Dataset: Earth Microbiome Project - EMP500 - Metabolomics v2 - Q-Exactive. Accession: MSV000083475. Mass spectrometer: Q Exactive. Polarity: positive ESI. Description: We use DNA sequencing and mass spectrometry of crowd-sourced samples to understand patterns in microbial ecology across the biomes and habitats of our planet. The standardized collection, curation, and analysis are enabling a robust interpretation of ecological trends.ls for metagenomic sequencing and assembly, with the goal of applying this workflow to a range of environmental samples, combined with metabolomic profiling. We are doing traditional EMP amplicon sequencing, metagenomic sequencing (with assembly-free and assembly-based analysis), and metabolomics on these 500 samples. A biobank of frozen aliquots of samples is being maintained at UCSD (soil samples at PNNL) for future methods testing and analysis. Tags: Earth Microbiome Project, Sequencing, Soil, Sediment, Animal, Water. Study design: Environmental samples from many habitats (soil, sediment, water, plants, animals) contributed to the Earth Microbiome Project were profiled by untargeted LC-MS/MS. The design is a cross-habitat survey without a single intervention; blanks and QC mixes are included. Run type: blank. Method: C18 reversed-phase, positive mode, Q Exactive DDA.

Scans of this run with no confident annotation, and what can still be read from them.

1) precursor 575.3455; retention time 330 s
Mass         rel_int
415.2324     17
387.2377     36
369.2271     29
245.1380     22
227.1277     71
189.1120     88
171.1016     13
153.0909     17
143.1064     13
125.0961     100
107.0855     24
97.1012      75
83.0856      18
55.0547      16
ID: Small ions: 171.1016 C9H15O3+, 143.1064 C8H15O2+, 125.0961 C8H13O+, 107.0855 C8H11+, 97.1012 C7H13+, 83.0856 C6H11+, 55.0547 C4H7+. Ranked ion formulas (unconfirmed): C28H52N2O8P+ (97% of fragment height); C30H47N4O7+ (100% of fragment height). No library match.

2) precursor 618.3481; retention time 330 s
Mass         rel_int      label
583.3113     13           C30H47O11+ loss of H2O + NH3
415.2328     12           C21H35O8+
413.2163     39           C21H33O8+
397.2212     26           C21H33O7+
227.1277     100          C12H19O4+
189.1121     53           C9H17O4+
171.1015     13           C9H15O3+
153.0909     19           C9H13O2+
141.0910     15           C8H13O2+
125.0962     45           C8H13O+
123.0802     54           C8H11O+
97.1013      35           C7H13+
95.0856      16           C7H11+
81.0701      24           C6H9+
ID: Ion formula probably C30H52NO12+. This ion alone may not settle the call. Confidence 0.52.

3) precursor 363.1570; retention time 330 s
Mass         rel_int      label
265.1432     8            C15H21O4+ loss of CH7O3P
251.0314     96           C8H12O7P+ loss of C8H16
219.0050     9            C7H8O6P+ loss of C9H20O
171.0650     11           C8H11O4+ loss of C8H17O3P
159.1169     8            C12H15+
153.0545     32           C8H9O3+
139.0390     9            C7H7O3+
133.1013     10           C10H13+
127.1117     11           C8H15O+
125.0596     100          C7H9O2+
119.0852     8            C9H11+
107.0856     8            C8H11+
95.0855      9            C7H11+
93.0700      9            C7H9+
ID: Ion formula probably C16H28O7P+. This scan alone may not settle the call. Confidence 0.81.

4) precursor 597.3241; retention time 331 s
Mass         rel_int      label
597.3231     100          C29H50NaO11+ (precursor)
437.2134     17           C21H34NaO8+ loss of C8H16O3
409.2193     39           C20H34NaO7+ loss of C9H16O4
249.1091     7            C12H18NaO4+
227.1274     24           C12H19O4+
211.0941     41           C9H16NaO4+
189.1120     15           C9H17O4+
183.0990     17           C8H16NaO3+
125.0962     31           C8H13O+
107.0853     9            C8H11+
97.1013      30           C7H13+
83.0856      9            C6H11+
79.0544      5            C6H7+
55.0546      8            C4H7+
ID: Ion formula probably C29H50NaO11+.

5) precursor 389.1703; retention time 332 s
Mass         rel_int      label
389.1705     100          C16H31NaO7P+ (precursor)
333.1075     35           C12H23NaO7P+ loss of C4H8
315.0953     8
287.1013     5            C11H21NaO5P+ loss of C5H10O2
277.0446     16           C8H15NaO7P+ loss of C8H16
259.0341     15           C8H13NaO6P+ loss of C8H18O
202.9717     4            C4H5NaO6P+ loss of C12H26O
177.0285     18           C4H11NaO4P+
149.0596     4            C9H9O2+
125.0964     4            C8H13O+
123.0053     5            C4H4NaO3+
109.1009     3            C8H13+
93.0698      5            C7H9+
81.0700      4            C6H9+
ID: Likely formula C16H31O7P ([M+Na]+, ion C16H31NaO7P+). Class: Organic phosphonic acids and derivatives. Confidence 0.88.

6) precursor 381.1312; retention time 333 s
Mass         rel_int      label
381.1311     100          C20H22NaO6+ (precursor)
133.1013     6            C10H13+
127.1118     6            C8H15O+
125.0959     5            C8H13O+
119.0855     5            C9H11+
111.0805     7            C7H11O+
109.1014     6            C8H13+
109.0649     4            C7H9O+
107.0859     7            C8H11+
99.0806      6            C6H11O+
99.0444      6            C5H7O2+
95.0855      8            C7H11+
93.0700      9            C7H9+
81.0699      5            C6H9+
ID: Ion formula probably C20H22NaO6+. Confidence 0.59.

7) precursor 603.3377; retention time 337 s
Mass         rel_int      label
415.2328     42           C21H35O8+ loss of C9H16O4
397.2221     41           C21H33O7+
245.1391     10           C12H21O5+
227.1278     100          C12H19O4+
189.1120     65           C9H17O4+
171.1017     14           C9H15O3+
153.0911     28           C9H13O2+
135.0806     11           C9H11O+
125.0961     75           C8H13O+
107.0855     15           C8H11+
97.1012      58           C7H13+
83.0857      16           C6H11+
67.0547      10           C5H7+
55.0547      11           C4H7+
ID: Ion formula probably C30H51O12+.

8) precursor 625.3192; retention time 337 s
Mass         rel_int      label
625.3187     98           C30H50NaO12+ (precursor)
437.2145     86           C21H34NaO8+ loss of C9H16O4
337.2367     9            C20H33O4+
311.1262     13
227.1278     49           C12H19O4+
211.0940     100          C9H16NaO4+
189.1119     28           C9H17O4+
171.1011     6            C9H15O3+
135.0801     5            C9H11O+
125.0961     44           C8H13O+
107.0853     10           C8H11+
97.1012      33           C7H13+
83.0855      7            C6H11+
55.0547      6            C4H7+
ID: Ion formula probably C30H50NaO12+.

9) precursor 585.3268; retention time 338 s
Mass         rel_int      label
397.2221     27           C21H33O7+ loss of C9H16O4
245.1385     15           C12H21O5+
227.1279     43           C12H19O4+
189.1120     79           C9H17O4+
171.1014     16           C9H15O3+
153.0911     27           C9H13O2+
135.0804     11           C9H11O+
125.0961     100          C8H13O+
107.0856     28           C8H11+
97.1012      88           C7H13+
83.0856      27           C6H11+
79.0545      11           C6H7+
67.0545      12           C5H7+
55.0547      26           C4H7+
ID: Ion formula probably C30H49O11+. Confidence 0.88.

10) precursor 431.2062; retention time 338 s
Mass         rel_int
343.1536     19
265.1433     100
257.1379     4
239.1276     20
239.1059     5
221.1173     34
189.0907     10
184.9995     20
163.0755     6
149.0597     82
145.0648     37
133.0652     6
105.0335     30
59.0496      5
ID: Ranked ion formulas (unconfirmed): C24H31O7+ (92% of fragment height). If right, neutral C24H30O7, [M+H]+. Assuming C24H31O7+: main product ions: 343.1536 C20H23O5+, 265.1433 C15H21O4+, 257.1379 C13H21O5+, 239.1276 C13H19O4+, 239.1059 C16H15O2+, 221.1173 C13H17O3+, 189.0907 C12H13O2+, 163.0755 C10H11O2+, 149.0597 C9H9O2+, 145.0648 C10H9O+, 133.0652 C9H9O+, 105.0335 C7H5O+, 59.0496 C3H7O+. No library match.

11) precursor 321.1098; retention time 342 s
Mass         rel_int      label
321.1096     100          C15H22KO5+ (precursor)
303.2300     3
133.1004     2            C10H13+ loss of C5H9KO5
125.0961     4            C8H13O+ loss of C7H9KO4
123.0803     3            C8H11O+ loss of C7H11KO4
121.1014     2            C9H13+
109.1011     3            C8H13+
107.0857     3            C8H11+
105.0699     2            C8H9+
95.0856      4            C7H11+
93.0697      4            C7H9+
91.0546      2            C7H7+
81.0699      5            C6H9+
71.0858      3            C5H11+
ID: Ion formula probably C15H22KO5+. This scan alone may not settle the call. Confidence 0.80.

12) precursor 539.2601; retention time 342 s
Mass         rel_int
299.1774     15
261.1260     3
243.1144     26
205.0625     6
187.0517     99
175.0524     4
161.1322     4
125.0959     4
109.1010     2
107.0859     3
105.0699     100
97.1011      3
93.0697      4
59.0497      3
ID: Small ions: 105.0699 C8H9+. Ranked ion formulas (unconfirmed): C24H44O11P+ (94% of fragment height). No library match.

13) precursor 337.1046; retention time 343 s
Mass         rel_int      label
337.1046     100          C18H18NaO5+ (precursor)
319.2249     10
294.2430     4
209.1167     5
147.1164     4            C11H15+ loss of C7H3NaO5
125.0959     5            C8H13O+
123.0801     5            C8H11O+
121.1011     4            C9H13+
109.1011     4            C8H13+
107.0853     6            C8H11+
99.0801      4            C6H11O+
95.0857      9            C7H11+
93.0698      11           C7H9+
81.0698      8            C6H9+
ID: Likely formula C18H18O5 ([M+Na]+, ion C18H18NaO5+). Confidence 0.74.

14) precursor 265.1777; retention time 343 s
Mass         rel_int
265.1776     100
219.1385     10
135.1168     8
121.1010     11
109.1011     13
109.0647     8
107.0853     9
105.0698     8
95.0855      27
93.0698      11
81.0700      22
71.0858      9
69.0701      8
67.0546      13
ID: Small ions: 121.1010 C9H13+, 109.1011 C8H13+, 109.0647 C7H9O+, 107.0853 C8H11+, 95.0855 C7H11+, 81.0700 C6H9+, 71.0858 C5H11+, 69.0701 C5H9+, 67.0546 C5H7+. No confident formula. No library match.

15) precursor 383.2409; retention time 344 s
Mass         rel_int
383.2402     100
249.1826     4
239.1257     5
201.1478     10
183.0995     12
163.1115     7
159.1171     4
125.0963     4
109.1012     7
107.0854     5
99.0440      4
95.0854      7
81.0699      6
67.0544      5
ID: Small ions: 163.1115 C11H15O+, 159.1171 C12H15+, 125.0963 C8H13O+, 109.1012 C8H13+, 107.0854 C8H11+, 99.0440 C5H7O2+, 95.0854 C7H11+, 81.0699 C6H9+, 67.0544 C5H7+. No confident formula. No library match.
